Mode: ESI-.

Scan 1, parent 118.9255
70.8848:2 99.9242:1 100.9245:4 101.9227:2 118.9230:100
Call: Reads as inorganic or metal-containing ion. (p = 0.80). Retention 5.2 min. Energy setting: 21.5.

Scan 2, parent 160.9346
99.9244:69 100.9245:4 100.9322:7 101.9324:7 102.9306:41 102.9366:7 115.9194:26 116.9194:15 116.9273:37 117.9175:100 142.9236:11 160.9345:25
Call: Reads as inorganic or metal-containing ion. (p = 0.80) The spectrum may be mixed. Retention 5.1 min. Energy setting: 21.5.

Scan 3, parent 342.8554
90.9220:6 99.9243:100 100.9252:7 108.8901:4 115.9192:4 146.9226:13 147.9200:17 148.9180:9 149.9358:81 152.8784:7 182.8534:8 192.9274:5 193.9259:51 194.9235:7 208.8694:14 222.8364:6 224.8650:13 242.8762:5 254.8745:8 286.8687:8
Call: Reads as inorganic or metal-containing ion. (p = 0.80). Retention 5.2 min. Energy setting: 21.5.

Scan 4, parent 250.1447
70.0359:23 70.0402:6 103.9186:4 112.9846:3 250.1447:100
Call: Reads as inorganic or metal-containing ion. A better scan would help confirm this. (p = 0.78). Retention 5.1 min. Energy setting: 21.5.

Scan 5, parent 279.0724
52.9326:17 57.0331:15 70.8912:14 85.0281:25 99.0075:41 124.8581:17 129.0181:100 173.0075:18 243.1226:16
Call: Ion formula C10H15O9-; adduct and structure open. Retention 5.2 min. Energy setting: 21.5.

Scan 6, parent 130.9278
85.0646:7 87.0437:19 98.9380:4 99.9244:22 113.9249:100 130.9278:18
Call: Reads as inorganic or metal-containing ion. (p = 0.80). Retention 5.2 min. Energy setting: 21.5.

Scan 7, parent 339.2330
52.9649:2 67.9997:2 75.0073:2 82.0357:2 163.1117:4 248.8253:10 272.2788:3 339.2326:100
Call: Ion formula C23H31O2-; adduct and structure open. Retention 5.2 min. Energy setting: 21.5.

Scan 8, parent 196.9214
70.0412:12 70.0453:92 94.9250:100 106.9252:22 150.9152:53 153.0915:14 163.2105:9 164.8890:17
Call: Reads as inorganic or metal-containing ion. (p = 0.80). Retention 5.2 min. Energy setting: 21.5.

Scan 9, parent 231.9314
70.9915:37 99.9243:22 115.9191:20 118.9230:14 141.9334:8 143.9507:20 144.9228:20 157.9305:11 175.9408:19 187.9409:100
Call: Reads as inorganic or metal-containing ion. (p = 0.80). Retention 5.1 min. Energy setting: 21.5.

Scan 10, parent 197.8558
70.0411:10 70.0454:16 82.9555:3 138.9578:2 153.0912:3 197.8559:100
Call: Reads as inorganic or metal-containing ion. A better scan would help confirm this. (p = 0.78). Retention 5.1 min. Energy setting: 21.5.

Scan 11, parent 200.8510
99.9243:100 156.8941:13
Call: Reads as inorganic or metal-containing ion. A better scan would help confirm this. (p = 0.78) The spectrum may be mixed. Retention 5.2 min. Energy setting: 21.5.

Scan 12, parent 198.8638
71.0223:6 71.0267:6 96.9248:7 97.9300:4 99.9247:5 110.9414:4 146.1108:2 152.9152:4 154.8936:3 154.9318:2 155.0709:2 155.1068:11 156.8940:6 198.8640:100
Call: Reads as inorganic or metal-containing ion. (p = 0.80) The spectrum may be mixed. Retention 5.2 min. Energy setting: 21.5.

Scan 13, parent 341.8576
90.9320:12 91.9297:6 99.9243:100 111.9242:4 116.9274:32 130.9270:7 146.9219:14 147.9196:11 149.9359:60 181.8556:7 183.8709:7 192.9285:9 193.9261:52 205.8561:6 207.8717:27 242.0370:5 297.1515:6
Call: Reads as inorganic or metal-containing ion. A better scan would help confirm this. (p = 0.78) The spectrum may be mixed. Retention 5.2 min. Energy setting: 21.5.

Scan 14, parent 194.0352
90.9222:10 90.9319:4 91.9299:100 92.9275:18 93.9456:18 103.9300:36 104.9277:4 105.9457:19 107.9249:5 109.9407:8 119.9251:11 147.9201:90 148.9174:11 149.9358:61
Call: Reads as inorganic or metal-containing ion. (p = 0.80) The spectrum may be mixed. Retention 5.2 min. Energy setting: 21.5.

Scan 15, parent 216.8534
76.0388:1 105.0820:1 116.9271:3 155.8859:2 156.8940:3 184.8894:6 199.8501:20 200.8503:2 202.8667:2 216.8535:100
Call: Reads as inorganic or metal-containing ion. (p = 0.80). Retention 5.2 min. Energy setting: 21.5.

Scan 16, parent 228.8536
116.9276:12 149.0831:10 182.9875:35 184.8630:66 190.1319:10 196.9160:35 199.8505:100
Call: Reads as inorganic or metal-containing ion. (p = 0.80). Retention 5.2 min. Energy setting: 21.5.

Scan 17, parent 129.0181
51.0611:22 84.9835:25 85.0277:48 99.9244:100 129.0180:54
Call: Reads as inorganic or metal-containing ion. A better scan would help confirm this. (p = 0.78) The spectrum may be mixed. Retention 5.2 min. Energy setting: 21.5.

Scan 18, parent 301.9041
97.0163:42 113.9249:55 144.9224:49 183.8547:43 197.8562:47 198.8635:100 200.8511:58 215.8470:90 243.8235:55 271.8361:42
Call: Reads as inorganic or metal-containing ion. (p = 0.80). Retention 5.2 min. Energy setting: 21.5.

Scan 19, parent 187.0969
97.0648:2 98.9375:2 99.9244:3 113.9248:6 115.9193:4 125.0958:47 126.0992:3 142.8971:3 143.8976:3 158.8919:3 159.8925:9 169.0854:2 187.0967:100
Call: Reads as inorganic or metal-containing ion. A better scan would help confirm this. (p = 0.78). Retention 5.2 min. Energy setting: 21.5.

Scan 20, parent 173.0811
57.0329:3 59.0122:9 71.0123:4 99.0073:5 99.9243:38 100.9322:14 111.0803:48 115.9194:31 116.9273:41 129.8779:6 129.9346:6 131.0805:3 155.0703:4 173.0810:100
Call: Reads as inorganic or metal-containing ion. (p = 0.80). Retention 5.2 min. Energy setting: 21.5.

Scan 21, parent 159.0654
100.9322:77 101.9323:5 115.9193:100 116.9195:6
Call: Reads as inorganic or metal-containing ion. (p = 0.80) The spectrum may be mixed. Retention 5.2 min. Energy setting: 21.5.

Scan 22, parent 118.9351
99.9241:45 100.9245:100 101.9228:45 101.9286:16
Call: Reads as inorganic or metal-containing ion. A better scan would help confirm this. (p = 0.78) The spectrum may be mixed. Retention 5.1 min. Energy setting: 21.5.

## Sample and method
Sample origin: Solanum lycopersicum
Instrument: Thermo Q Exactive Plus Orbitrap
Preparation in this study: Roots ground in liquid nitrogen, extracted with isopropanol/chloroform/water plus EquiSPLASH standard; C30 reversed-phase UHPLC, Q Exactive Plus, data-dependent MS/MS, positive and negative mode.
Treatment: hypoxia (48 h waterlogging)
Strain: Moneymaker
Extract: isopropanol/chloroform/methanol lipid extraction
Method: C30 reversed phase, negative mode
Material: roots
Data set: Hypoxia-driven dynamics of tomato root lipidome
